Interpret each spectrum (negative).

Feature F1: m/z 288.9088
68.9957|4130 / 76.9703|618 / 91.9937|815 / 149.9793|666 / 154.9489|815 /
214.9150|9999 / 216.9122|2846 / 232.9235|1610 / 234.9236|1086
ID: Reads as inorganic or metal-containing ion. Estimated probability 0.80. tR 10.6 min. Collision energy 53.

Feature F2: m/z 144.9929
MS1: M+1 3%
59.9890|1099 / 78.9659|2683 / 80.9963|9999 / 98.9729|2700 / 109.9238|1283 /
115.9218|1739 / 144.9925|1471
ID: Reads as inorganic or metal-containing ion. Estimated probability 0.80. tR 10.7 min. Collision energy 53.

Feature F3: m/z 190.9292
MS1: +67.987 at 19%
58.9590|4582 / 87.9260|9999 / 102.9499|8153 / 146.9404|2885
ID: Reads as inorganic or metal-containing ion. Estimated probability 0.80. tR 10.7 min. Collision energy 53.

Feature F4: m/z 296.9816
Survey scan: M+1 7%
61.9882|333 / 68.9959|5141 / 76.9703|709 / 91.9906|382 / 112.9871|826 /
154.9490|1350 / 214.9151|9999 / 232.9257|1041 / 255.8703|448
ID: Reads as inorganic or metal-containing ion. Estimated probability 0.80. tR 10.8 min. Collision energy 53.

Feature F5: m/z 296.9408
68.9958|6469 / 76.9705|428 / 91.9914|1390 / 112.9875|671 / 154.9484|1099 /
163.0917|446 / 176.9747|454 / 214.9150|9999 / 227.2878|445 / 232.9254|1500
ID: Reads as inorganic or metal-containing ion. Estimated probability 0.80. The spectrum may be mixed. tR 10.9 min. Collision energy 53.

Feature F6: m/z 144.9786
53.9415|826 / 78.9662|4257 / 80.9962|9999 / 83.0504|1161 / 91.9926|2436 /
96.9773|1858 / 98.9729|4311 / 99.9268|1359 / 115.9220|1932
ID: Reads as inorganic or metal-containing ion. Estimated probability 0.80. The spectrum may be mixed. tR 11.0 min. Collision energy 53.

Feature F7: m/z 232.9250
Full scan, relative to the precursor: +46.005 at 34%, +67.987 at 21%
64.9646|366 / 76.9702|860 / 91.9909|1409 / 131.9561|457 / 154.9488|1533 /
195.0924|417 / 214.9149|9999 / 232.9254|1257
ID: Reads as inorganic or metal-containing ion. Estimated probability 0.80. tR 11.2 min. Collision energy 53.

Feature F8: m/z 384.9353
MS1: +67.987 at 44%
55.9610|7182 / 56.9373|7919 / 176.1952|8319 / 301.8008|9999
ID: Reads as inorganic or metal-containing ion. Estimated probability 0.65. tR 11.2 min. Collision energy 53.

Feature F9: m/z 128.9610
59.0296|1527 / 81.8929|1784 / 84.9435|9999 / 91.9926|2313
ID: Reads as inorganic or metal-containing ion. Estimated probability 0.65. The spectrum may be mixed. tR 11.2 min. Collision energy 53.

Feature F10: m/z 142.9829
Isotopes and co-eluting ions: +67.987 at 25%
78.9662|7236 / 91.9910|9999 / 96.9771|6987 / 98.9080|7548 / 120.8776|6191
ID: Reads as inorganic or metal-containing ion. Estimated probability 0.65. tR 11.3 min. Collision energy 53.

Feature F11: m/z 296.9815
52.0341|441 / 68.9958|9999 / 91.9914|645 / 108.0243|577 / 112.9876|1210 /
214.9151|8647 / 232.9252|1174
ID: Reads as inorganic or metal-containing ion. Estimated probability 0.80. tR 11.3 min. Collision energy 53.

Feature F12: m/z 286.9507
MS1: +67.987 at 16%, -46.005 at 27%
50.9398|1016 / 68.9958|9999 "CH2NaO2-" / 91.9888|1310 / 91.9938|1443 / 101.9484|1124 /
112.9871|1286 / 125.9887|1100 / 154.9490|2712 "C2H3O4S2-" / 214.9153|3310
ID: Tentative composition C4H8NaO9S2-. This ion alone may not settle the call. Estimated probability 0.53. tR 11.3 min. Collision energy 53.

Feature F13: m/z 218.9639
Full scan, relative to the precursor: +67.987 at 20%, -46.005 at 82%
76.9704|1666 "CHO2S-" / 94.9818|433 "CH3O3S-" / 154.9487|9999 "C2H3O4S2- (CH2O2 + H2O lost)" / 172.9589|1656 "C2H5O5S2- (CH2O2 lost)"
ID: Tentative composition C3H7O7S2-. Estimated probability 0.79. tR 11.3 min. Collision energy 53.

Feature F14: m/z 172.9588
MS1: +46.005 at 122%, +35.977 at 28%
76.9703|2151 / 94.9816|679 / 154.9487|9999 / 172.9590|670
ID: Reads as inorganic or metal-containing ion. Estimated probability 0.80. tR 11.3 min. Collision energy 53.

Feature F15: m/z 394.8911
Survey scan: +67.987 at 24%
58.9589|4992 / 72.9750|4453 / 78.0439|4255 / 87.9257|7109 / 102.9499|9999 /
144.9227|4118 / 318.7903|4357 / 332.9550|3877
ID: Reads as inorganic or metal-containing ion. Estimated probability 0.65. tR 11.3 min. Collision energy 53.

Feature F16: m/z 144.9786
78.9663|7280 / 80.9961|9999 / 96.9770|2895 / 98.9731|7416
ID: Reads as inorganic or metal-containing ion. Estimated probability 0.80. The spectrum may be mixed. tR 11.4 min. Collision energy 53.

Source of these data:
Mass spectrometer: Thermo Q Exactive Orbitrap
Study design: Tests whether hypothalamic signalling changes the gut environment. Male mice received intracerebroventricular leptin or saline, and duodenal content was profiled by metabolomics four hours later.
Run type: blank
Title: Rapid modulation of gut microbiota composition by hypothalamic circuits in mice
